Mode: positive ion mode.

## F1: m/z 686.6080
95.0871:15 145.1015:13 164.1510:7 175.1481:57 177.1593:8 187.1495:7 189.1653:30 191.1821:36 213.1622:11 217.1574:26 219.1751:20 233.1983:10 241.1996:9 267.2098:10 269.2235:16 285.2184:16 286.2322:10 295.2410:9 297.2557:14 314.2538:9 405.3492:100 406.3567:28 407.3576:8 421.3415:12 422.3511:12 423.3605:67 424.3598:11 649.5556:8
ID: Likely formula C44H76O4 ([M+NH4]+, ion C44H80NO4+). Some main peaks are unassigned, so the spectrum may be mixed. Eluted at 11.7 min.

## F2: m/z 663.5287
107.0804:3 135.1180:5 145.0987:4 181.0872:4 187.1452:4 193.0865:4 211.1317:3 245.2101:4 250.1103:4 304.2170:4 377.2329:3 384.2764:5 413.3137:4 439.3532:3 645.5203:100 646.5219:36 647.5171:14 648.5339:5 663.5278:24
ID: Likely inorganic or metal-containing ion. A better scan would help confirm this. (p = 0.78). Eluted at 11.7 min.

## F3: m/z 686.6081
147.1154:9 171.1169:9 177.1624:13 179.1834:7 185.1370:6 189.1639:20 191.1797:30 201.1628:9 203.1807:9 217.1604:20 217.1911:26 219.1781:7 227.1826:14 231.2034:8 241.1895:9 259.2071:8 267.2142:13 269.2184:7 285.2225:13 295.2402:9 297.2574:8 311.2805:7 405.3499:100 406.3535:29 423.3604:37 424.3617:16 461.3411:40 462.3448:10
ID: Likely formula C44H76O4 ([M+NH4]+, ion C44H80NO4+). Some main peaks are unassigned, so the spectrum may be mixed. Eluted at 11.7 min.

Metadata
Organism or sample type: Atta texana
MS platform: maXis
Run details: setting: fungus garden layer D; extract: dichloromethane-methanol (2:1); method: C18 reversed phase LC, maXis Q-TOF, ESI positive; material: fungus garden
Dataset: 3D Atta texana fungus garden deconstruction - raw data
Tags: Atta texana, Fungus-growing Atta texana
Repository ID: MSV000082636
